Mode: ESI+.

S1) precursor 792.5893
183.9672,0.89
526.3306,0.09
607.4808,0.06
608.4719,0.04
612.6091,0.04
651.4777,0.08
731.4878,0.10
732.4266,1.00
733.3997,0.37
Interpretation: Ion formula probably C46H83NO7P+. This scan alone may not settle the call. Some main peaks are unassigned, so the spectrum may be mixed. Elutes at 19.8 min.

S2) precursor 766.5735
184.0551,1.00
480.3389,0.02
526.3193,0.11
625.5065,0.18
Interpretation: Ion formula probably C44H81NO7P+. Some main peaks are unassigned, so the spectrum may be mixed. Elutes at 19.6 min.

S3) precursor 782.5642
146.9818,0.29 C2H5NaO4P+
184.0732,1.00
576.5070,0.10
577.5104,0.05
597.4853,0.06
598.4888,0.32
599.4924,0.16
722.4810,0.22
723.4854,0.14
782.5605,0.12 C42H82NNaO8P+ precursor
Interpretation: Ion formula probably C42H82NNaO8P+. Likely class: Glycerophospholipids. Elutes at 19.0 min.

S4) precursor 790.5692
146.9818,0.16 C2H5NaO4P+
585.5244,0.16 C39H69O3+
605.5513,0.05 C39H73O4+ (loss of C5H9NNaO3P)
607.5059,0.38
731.4990,1.00 C41H73NaO7P+ (loss of C3H9N)
790.5717,0.16 C44H82NNaO7P+ precursor
Interpretation: Ion C44H82NNaO7P+, likely [M+Na]+ of C44H82NO7P; structure open. Elutes at 19.9 min.

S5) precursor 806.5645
146.9818,0.46 C2H5NaO4P+
184.0732,0.07
491.2534,0.03
601.5195,0.25 C39H69O4+
623.5013,1.00
747.4935,0.65 C41H73NaO8P+ (loss of C3H9N)
806.5669,0.39 C44H82NNaO8P+ precursor
Interpretation: Likely the lipid PC 36:3 (C44H82NO8P, [M+Na]+). Elutes at 19.6 min.

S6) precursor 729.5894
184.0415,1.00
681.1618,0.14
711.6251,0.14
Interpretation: Composition C41H82N2O6P+; not identified further. This scan alone may not settle the call. Some main peaks are unassigned, so the spectrum may be mixed. Elutes at 18.5 min.

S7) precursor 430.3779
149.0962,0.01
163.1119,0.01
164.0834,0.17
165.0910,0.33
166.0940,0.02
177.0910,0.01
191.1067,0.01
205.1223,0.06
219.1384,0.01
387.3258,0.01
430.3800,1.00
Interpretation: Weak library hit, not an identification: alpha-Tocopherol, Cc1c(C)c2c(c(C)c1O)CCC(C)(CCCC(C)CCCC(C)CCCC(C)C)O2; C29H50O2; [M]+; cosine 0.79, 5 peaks. Formula: undetermined. Fragments with one fitting formula: 165.0910 C10H13O2+. Elutes at 19.6 min.

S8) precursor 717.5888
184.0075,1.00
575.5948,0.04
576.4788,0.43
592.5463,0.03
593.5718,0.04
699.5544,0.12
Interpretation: Ion formula probably C40H82N2O6P+. This scan alone may not settle the call. Elutes at 19.3 min.

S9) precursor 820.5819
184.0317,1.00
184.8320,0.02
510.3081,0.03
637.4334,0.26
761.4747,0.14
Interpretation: Ion formula probably C47H83NO8P+. Elutes at 19.2 min.

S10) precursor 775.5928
146.9817,1.00
184.0732,0.04 C5H15NO4P+
225.2210,0.02
272.2966,0.03
427.2213,0.02
474.2969,0.06 C24H45NO6P+
570.5474,0.55
592.5287,0.79 C37H70NO4+ (loss of C5H14NO4P)
716.5212,0.25 C39H75NO8P+ (loss of C3H9N)
775.5950,0.10 C42H84N2O8P+ precursor
Interpretation: Ion formula probably C42H84N2O8P+. This scan alone may not settle the call. Elutes at 19.3 min.

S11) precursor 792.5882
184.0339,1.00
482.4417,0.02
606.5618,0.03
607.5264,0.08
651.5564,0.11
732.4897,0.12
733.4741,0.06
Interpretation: Ion formula probably C46H83NO7P+. Some main peaks are unassigned, so the spectrum may be mixed. Elutes at 19.4 min.

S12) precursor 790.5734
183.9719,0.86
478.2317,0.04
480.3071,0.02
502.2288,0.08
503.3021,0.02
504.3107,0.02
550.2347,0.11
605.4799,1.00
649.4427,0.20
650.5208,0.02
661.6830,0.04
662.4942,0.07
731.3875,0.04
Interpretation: Ion formula probably C46H81NO7P+. This scan alone may not settle the call. Elutes at 19.1 min.

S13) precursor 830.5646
146.9818,0.51 C2H5NaO4P+
339.2894,0.03
515.2534,0.03
625.5190,0.24 C41H69O4+
647.5010,1.00
771.4938,0.19 C43H73NaO8P+ (loss of C3H9N)
830.5676,0.05 C46H82NNaO8P+ precursor
Interpretation: Ion C46H82NNaO8P+, likely [M+Na]+ of C46H82NO8P; structure open. Likely class: Glycerophospholipids. Elutes at 18.8 min.

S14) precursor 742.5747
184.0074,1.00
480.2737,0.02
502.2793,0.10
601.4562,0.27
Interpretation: Ion formula probably C42H81NO7P+. This scan alone may not settle the call. Elutes at 19.8 min.

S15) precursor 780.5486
146.9819,0.58 C2H5NaO4P+
465.2376,0.03
575.5040,0.31 C37H67O4+
597.4854,1.00
721.4778,0.74 C39H71NaO8P+ (loss of C3H9N)
780.5513,0.48 C42H80NNaO8P+ precursor
Interpretation: Ion C42H80NNaO8P+, likely [M+Na]+ of C42H80NO8P; structure open. Elutes at 18.8 min.

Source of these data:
Source: Homo sapiens
MS platform: LTQ Velos ETD
Sample metadata: method: LC-MS/MS lipidomics positive mode; clinical group: undiagnosed disease network participant (proband or relative); material: blood plasma
Study: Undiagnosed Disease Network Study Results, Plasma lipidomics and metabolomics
